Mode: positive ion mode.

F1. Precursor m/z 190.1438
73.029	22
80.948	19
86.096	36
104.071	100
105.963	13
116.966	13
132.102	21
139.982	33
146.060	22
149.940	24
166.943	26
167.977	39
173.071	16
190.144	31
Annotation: Best ion formula, uncertain: C9H20NO3+. Some main peaks are unassigned, so the spectrum may be mixed. Retention time: 0.7 min.

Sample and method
Source given for the study: environmental samples
Instrument: Q Exactive
Study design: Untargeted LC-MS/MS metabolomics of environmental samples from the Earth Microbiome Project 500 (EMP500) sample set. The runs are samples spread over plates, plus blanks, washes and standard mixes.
Preparation in this study: C18 reversed-phase UHPLC on a Thermo Q Exactive, positive-mode data-dependent LC-MS/MS.
Method: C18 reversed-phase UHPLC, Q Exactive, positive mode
Dataset: EMP 500 Metabolomics
MassIVE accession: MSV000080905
